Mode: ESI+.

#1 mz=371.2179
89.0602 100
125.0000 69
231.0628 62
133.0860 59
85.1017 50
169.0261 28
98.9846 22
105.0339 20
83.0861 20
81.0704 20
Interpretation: C16H36O7P+; most likely C16H35O7P as [M+H]+. No structure assigned. This scan alone may not settle the call. Estimated probability 0.74. RT 4.7 min.
Candidates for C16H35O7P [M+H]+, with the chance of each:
- 2-[2-(2-decoxyethoxy)ethoxy]ethyl dihydrogen phosphate, CCCCCCCCCCOCCOCCOCCOP(=O)(O)O (in silico), p=15%
- something else, p=85%
Assigned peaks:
- 231.0628: C6H16O7P+
- 169.0261: C4H10O5P+
- 133.0860: C6H13O3+
- 125.0000: C2H6O4P+
- 105.0339: C7H5O+
- 98.9846: H4O4P+
- 89.0602: C4H9O2+
- 85.1017: C6H13+
- 83.0861: C6H11+
- 81.0704: C6H9+

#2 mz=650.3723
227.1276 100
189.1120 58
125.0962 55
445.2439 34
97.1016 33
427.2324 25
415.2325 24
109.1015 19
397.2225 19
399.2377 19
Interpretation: Best ion formula, uncertain: C31H56NO13+. RT 4.7 min.
Assigned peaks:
- 445.2439: C22H37O9+
- 427.2324: C22H35O8+
- 415.2325: C21H35O8+
- 399.2377: C21H35O7+
- 397.2225: C21H33O7+
- 227.1276: C12H19O4+
- 189.1120: C9H17O4+
- 109.1015: C8H13+
- 97.1016: C7H13+

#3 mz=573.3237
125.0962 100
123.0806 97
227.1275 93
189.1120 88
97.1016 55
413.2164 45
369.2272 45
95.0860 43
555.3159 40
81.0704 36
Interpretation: Best ion formula, uncertain: C25H45N6O9+. The call may need more than this one scan. Estimated probability 0.55. RT 4.7 min.
Assigned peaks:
- 555.3159: C25H43N6O8+ (H2O lost)
- 369.2272: C20H33O6+
- 227.1275: C12H19O4+
- 189.1120: C9H17O4+
- 123.0806: C8H11O+
- 97.1016: C7H13+
- 95.0860: C7H11+
- 81.0704: C6H9+

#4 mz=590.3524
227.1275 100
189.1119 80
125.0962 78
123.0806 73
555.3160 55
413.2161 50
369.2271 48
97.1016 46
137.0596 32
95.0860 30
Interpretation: Best ion formula, uncertain: C29H52NO11+. Estimated probability 0.67. RT 4.7 min.
Assigned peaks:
- 555.3160: C29H47O10+ (H2O + NH3 lost)
- 413.2161: C21H33O8+
- 369.2271: C20H33O6+
- 227.1275: C12H19O4+
- 189.1119: C9H17O4+
- 137.0596: C8H9O2+
- 123.0806: C8H11O+
- 97.1016: C7H13+
- 95.0860: C7H11+

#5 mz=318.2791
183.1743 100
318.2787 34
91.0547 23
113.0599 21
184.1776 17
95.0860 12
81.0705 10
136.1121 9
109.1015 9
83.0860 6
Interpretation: C21H36NO+; most likely C21H36NO as [M]+. No structure assigned. Estimated probability 0.77. RT 4.7 min.
Candidates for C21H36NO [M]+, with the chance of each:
- CCCCCCCCC(=O)CCC[N+](C)(C)Cc1ccccc1 (in silico), p=13%
- something else, p=87%
Assigned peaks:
- 318.2787: C21H36NO+ precursor
- 183.1743: C12H23O+
- 136.1121: C9H14N+
- 109.1015: C8H13+
- 95.0860: C7H11+
- 91.0547: C7H7+
- 83.0860: C6H11+
- 81.0705: C6H9+

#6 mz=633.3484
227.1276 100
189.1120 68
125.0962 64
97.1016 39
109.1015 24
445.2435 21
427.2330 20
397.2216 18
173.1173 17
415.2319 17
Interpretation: Best ion formula, uncertain: C31H53O13+. Another ion of the same compound would help confirm this. Estimated probability 0.56. RT 4.7 min.
Assigned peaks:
- 445.2435: C22H37O9+
- 427.2330: C22H35O8+
- 415.2319: C21H35O8+
- 397.2216: C21H33O7+
- 227.1276: C12H19O4+
- 189.1120: C9H17O4+
- 173.1173: C9H17O3+
- 109.1015: C8H13+
- 97.1016: C7H13+

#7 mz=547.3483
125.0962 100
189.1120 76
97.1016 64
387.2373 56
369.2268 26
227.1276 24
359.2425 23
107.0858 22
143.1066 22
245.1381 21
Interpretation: C28H51O10+; most likely C28H50O10 as [M+H]+. No structure assigned. Estimated probability 0.85. RT 4.7 min.
Assigned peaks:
- 387.2373: C20H35O7+
- 369.2268: C20H33O6+
- 359.2425: C19H35O6+
- 245.1381: C12H21O5+
- 227.1276: C12H19O4+
- 189.1120: C9H17O4+
- 143.1066: C8H15O2+
- 107.0858: C8H11+
- 97.1016: C7H13+

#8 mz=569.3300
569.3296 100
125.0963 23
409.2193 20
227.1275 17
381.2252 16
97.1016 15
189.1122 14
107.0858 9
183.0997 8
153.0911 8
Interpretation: Best ion formula, uncertain: C28H50NaO10+. RT 4.7 min.
Assigned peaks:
- 569.3296: C28H50NaO10+ precursor
- 409.2193: C20H34NaO7+
- 381.2252: C19H34NaO6+
- 227.1275: C12H19O4+
- 189.1122: C9H17O4+
- 183.0997: C8H16NaO3+
- 153.0911: C9H13O2+
- 107.0858: C8H11+
- 97.1016: C7H13+

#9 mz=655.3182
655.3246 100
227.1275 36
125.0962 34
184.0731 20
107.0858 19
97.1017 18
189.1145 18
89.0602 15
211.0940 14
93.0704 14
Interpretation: Fragments with one fitting formula: 107.0858 C8H11+, 97.1017 C7H13+, 93.0704 C7H9+, 89.0602 C4H9O2+. RT 4.7 min.

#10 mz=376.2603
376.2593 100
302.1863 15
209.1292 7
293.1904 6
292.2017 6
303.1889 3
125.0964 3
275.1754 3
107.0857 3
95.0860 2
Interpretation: C21H34N3O3+; most likely C21H33N3O3 as [M+H]+. No structure assigned. This scan alone may not settle the call. Estimated probability 0.79. RT 4.7 min.
Candidates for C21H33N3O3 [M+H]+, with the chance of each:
- CC(C)(C)C(=O)Nc1cc(NC(=O)C(C)(C)C)cc(NC(=O)C(C)(C)C)c1, p=31%
- something else, p=69%
Assigned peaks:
- 376.2593: C21H34N3O3+ precursor
- 302.1863: C17H24N3O2+ (C4H10O lost)
- 292.2017: C16H26N3O2+ (C5H8O lost)
- 275.1754: C16H23N2O2+
- 209.1292: C11H17N2O2+
- 107.0857: C8H11+
- 95.0860: C7H11+

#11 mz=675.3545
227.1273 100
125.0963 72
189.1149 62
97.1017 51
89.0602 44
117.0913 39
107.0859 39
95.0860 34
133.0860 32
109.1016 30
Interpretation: Best ion formula, uncertain: C33H55O14+. This scan alone may not settle the call. Estimated probability 0.67. RT 4.7 min.
Assigned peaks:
- 227.1273: C12H19O4+
- 133.0860: C6H13O3+
- 117.0913: C6H13O2+
- 109.1016: C8H13+
- 107.0859: C8H11+
- 97.1017: C7H13+
- 95.0860: C7H11+
- 89.0602: C4H9O2+

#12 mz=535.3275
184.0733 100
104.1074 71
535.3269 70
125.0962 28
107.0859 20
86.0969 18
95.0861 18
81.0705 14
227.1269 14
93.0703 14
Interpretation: Fragments with one fitting formula: 107.0859 C8H11+, 104.1074 C5H14NO+, 95.0861 C7H11+, 93.0703 C7H9+, 86.0969 C5H12N+, 81.0705 C6H9+. Ranked ion formulas (unconfirmed): C31H43N4O4+ (score 0.28, explains 100%). RT 4.7 min.

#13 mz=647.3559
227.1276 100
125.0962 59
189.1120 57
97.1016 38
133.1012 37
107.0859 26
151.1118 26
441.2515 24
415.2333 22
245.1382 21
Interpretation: Fragments with one fitting formula: 133.1012 C10H13+, 107.0859 C8H11+, 97.1016 C7H13+. RT 4.7 min.

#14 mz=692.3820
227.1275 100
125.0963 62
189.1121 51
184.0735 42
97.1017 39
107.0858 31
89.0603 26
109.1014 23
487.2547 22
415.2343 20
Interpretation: Fragments with one fitting formula: 109.1014 C8H13+, 107.0858 C8H11+, 97.1017 C7H13+, 89.0603 C4H9O2+. Ranked ion formulas (unconfirmed): C33H58NO14+ (score 0.16, explains 100%). RT 4.8 min.

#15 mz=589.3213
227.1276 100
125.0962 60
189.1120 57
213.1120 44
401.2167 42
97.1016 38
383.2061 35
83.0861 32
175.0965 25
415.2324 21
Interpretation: Best ion formula, uncertain: C29H49O12+. RT 4.8 min.
Assigned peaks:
- 415.2324: C21H35O8+
- 401.2167: C20H33O8+
- 383.2061: C20H31O7+
- 227.1276: C12H19O4+
- 213.1120: C11H17O4+
- 189.1120: C9H17O4+
- 175.0965: C8H15O4+
- 97.1016: C7H13+
- 83.0861: C6H11+

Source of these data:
Listed for the study as a whole: Homo sapiens, environmental samples
Mass spectrometer: Orbitrap (Q-Exactive)
Study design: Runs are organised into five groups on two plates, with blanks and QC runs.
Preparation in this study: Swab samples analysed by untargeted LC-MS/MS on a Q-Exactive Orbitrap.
Material: swab
